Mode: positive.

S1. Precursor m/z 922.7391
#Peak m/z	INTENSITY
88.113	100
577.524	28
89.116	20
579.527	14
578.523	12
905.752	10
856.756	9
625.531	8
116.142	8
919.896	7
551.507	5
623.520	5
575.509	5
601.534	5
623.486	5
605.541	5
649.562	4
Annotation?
Low-mass fragments fit 116.142 C7H18N+, 88.113 C5H14N+. Eluted at 10.5 min.

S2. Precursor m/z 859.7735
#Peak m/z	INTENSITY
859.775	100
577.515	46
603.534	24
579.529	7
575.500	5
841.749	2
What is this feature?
Ion formula probably C55H103O6+. Another ion of the same compound would help confirm this. Eluted at 10.7 min.

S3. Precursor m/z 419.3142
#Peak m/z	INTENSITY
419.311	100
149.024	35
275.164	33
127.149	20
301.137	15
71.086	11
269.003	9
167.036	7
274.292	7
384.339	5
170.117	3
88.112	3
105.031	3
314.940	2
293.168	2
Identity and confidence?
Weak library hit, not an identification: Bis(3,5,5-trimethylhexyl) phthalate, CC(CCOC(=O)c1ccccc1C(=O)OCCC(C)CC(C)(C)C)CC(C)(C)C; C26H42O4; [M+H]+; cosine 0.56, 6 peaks. Formula candidates: C26H43O4+ (46% of fragment height). Low-mass fragments fit 127.149 C9H19+, 88.112 C5H14N+, 71.086 C5H11+. Eluted at 11.2 min.

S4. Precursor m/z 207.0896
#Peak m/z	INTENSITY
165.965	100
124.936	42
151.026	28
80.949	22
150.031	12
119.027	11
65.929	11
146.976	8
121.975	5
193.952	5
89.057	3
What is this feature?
Probably not a sample metabolite as such: calcium adduct ion, CaC8H18NONa+. Confidence 0.67. Eluted at 11.2 min.

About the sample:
Organism: Homo sapiens
Method: positive mode QTOF
Treatment: subcutaneous leptin
Material: serum
Time: baseline
Clinical group: fatty liver disease (NAFLD)
Data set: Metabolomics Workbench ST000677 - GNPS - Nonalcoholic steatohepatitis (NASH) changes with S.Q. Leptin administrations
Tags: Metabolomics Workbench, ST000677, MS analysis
